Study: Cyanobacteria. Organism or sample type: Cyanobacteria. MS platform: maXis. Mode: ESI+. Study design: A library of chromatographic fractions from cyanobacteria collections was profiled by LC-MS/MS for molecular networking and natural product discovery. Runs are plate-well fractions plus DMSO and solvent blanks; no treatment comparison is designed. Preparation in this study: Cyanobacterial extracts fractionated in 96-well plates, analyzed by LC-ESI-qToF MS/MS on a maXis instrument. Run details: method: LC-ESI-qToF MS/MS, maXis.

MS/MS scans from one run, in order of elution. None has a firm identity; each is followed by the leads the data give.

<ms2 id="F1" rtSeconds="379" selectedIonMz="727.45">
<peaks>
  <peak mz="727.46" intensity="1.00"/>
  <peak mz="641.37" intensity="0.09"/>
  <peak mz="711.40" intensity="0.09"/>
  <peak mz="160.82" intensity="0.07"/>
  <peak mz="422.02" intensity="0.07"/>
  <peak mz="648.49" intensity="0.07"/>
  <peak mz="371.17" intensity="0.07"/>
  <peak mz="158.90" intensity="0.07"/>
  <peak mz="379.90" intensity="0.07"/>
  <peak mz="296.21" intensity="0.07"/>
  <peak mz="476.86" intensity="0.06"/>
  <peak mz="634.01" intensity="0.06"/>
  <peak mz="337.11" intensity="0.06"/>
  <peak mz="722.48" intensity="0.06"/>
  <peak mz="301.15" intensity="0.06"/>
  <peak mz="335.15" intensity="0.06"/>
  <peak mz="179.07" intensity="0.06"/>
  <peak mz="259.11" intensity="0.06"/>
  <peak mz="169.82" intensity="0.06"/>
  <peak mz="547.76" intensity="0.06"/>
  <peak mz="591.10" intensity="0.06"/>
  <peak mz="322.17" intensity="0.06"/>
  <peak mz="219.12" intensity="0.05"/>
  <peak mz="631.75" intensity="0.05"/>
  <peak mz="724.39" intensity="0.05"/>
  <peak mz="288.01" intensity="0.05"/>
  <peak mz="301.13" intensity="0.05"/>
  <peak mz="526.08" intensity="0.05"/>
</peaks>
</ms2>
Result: Tentative composition C38H62N4NaO8+. What was isolated is the M+2 isotope of that ion.

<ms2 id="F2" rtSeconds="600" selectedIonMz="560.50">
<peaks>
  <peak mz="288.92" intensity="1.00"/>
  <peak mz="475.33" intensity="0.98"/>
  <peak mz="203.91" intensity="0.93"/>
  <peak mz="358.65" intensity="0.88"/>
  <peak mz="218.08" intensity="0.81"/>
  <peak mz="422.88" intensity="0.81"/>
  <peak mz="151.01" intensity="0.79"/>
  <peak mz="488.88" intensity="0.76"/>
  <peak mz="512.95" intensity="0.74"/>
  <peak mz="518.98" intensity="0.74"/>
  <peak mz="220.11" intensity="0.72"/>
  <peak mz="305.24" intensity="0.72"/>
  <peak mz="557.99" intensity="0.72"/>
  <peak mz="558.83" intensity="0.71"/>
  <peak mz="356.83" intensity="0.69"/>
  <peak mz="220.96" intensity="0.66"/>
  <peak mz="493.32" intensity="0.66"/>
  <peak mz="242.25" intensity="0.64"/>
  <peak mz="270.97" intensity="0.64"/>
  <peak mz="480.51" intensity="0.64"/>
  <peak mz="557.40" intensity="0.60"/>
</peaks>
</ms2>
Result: The ion is C34H67NNaO3+. This ion alone may not settle the call.

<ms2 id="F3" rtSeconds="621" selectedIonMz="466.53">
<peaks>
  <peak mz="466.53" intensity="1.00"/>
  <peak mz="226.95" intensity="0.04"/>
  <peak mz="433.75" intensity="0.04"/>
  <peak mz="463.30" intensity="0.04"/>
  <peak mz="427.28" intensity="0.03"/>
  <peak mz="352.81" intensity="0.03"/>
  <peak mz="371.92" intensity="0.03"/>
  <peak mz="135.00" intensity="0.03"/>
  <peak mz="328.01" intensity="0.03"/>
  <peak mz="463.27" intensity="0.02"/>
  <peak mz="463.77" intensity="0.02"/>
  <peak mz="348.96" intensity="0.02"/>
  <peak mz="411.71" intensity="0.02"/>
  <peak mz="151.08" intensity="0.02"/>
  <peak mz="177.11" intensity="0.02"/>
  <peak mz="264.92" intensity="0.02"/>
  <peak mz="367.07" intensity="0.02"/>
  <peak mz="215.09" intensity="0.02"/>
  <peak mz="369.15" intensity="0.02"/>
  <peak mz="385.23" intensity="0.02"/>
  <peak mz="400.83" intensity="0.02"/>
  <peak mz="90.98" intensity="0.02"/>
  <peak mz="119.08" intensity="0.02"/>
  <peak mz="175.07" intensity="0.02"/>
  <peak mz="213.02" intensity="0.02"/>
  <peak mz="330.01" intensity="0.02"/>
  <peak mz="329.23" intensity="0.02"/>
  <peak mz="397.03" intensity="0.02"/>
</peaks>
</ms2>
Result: Tentative composition C32H68N+. This scan alone may not settle the call.

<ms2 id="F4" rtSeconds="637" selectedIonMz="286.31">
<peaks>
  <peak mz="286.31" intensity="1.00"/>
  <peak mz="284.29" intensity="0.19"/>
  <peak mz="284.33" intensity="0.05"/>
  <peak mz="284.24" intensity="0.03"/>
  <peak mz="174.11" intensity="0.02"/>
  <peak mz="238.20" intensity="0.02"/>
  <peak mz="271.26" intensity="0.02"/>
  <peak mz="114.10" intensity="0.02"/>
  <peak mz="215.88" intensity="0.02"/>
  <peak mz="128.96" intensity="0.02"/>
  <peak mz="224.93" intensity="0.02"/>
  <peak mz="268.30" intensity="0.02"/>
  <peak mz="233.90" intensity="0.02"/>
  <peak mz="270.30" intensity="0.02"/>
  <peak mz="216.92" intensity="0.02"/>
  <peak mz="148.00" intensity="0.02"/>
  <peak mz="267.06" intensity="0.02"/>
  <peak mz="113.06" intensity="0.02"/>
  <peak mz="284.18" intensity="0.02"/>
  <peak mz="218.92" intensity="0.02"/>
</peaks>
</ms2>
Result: The ion is C18H40NO+. This scan alone may not settle the call.

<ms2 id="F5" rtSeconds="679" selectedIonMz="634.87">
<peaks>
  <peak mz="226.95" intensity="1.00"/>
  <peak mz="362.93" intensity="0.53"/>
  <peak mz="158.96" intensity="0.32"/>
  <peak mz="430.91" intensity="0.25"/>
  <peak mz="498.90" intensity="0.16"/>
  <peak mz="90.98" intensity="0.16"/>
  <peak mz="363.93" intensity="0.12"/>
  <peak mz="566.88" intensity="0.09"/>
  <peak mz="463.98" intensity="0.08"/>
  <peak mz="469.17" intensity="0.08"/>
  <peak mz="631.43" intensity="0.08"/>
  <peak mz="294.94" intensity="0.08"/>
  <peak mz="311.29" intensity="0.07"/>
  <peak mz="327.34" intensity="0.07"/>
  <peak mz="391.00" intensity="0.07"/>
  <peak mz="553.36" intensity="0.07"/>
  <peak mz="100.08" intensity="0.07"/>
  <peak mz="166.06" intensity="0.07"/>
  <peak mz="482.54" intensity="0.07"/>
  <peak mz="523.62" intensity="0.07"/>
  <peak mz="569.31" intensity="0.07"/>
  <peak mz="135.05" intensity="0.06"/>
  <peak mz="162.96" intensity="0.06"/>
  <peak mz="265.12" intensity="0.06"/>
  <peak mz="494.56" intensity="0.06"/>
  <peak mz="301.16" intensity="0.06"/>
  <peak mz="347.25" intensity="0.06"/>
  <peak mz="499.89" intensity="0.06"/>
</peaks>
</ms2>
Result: Likely inorganic or metal-containing ion. Estimated probability 0.80.

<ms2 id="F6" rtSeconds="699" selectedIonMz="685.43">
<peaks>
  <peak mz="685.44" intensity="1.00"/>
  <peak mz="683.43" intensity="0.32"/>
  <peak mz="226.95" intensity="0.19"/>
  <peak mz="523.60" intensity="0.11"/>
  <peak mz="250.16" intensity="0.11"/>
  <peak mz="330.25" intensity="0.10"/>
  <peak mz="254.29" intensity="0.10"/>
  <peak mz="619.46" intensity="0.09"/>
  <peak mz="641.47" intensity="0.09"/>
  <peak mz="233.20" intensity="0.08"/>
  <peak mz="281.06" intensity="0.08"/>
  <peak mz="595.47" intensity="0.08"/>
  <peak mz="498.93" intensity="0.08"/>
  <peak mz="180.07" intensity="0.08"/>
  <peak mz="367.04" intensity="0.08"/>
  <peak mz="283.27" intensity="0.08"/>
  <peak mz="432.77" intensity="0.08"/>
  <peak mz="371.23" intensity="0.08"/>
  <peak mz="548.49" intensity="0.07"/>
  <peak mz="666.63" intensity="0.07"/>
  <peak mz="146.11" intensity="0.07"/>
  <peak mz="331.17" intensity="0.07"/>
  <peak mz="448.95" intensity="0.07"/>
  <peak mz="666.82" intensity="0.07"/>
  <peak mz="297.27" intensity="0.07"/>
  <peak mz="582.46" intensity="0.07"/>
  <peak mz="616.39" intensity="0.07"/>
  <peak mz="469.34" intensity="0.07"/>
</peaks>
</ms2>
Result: Tentative composition C42H63NaO4P+. This ion alone may not settle the call.

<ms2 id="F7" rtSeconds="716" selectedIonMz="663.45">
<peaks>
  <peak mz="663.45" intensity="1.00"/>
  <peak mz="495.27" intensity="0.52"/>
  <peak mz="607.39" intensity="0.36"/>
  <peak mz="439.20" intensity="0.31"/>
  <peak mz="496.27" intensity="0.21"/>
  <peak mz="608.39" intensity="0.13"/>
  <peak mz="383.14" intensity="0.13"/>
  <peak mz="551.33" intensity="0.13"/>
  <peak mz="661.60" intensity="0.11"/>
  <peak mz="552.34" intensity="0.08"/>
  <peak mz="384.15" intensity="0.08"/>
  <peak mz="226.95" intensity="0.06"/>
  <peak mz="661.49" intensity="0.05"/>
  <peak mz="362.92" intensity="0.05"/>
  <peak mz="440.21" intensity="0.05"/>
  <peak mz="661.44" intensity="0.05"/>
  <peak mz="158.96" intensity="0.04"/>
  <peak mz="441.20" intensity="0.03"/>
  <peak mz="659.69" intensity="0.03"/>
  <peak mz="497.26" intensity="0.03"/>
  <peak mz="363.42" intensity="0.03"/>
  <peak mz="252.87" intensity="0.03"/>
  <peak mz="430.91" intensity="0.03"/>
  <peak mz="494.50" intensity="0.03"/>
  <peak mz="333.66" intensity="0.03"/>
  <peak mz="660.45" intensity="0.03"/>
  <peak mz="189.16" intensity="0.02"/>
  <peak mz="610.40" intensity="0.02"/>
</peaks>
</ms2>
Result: Assigned ions: 607.39 C38H56O4P+, 495.27 C30H40O4P+. [M+H]+ of C42H63O4P, probably Tris(2,4-di-tert-butylphenyl)phosphate, CC(C)(C)c1ccc(OP(=O)(Oc2ccc(C(C)(C)C)cc2C(C)(C)C)Oc2ccc(C(C)(C)C)cc2C(C)(C)C)c(C(C)(C)C)c1. Estimated probability 0.80.
Possible structures for C42H63O4P [M+H]+ (probability): 0.80 Tris(2,4-di-tert-butylphenyl)phosphate, CC(C)(C)c1ccc(OP(=O)(Oc2ccc(C(C)(C)C)cc2C(C)(C)C)Oc2ccc(C(C)(C)C)cc2C(C)(C)C)c(C(C)(C)C)c1 | 0.20 none of these

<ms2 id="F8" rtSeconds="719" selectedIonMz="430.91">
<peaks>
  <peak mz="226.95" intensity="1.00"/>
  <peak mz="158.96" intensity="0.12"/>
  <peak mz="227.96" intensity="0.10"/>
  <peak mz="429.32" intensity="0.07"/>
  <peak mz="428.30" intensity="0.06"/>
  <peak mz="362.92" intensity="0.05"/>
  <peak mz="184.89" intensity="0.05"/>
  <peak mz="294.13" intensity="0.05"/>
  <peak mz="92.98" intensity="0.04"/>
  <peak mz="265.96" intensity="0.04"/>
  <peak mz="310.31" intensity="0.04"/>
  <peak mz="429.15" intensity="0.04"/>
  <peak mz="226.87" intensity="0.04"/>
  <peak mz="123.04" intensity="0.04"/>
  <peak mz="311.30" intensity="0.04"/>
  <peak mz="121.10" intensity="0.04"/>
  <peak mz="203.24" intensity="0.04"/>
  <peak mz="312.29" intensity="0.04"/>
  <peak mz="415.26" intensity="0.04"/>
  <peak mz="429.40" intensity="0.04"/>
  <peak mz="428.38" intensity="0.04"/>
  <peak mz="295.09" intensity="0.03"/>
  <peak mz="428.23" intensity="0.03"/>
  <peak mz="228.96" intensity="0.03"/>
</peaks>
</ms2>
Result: Likely inorganic or metal-containing ion. Estimated probability 0.80.
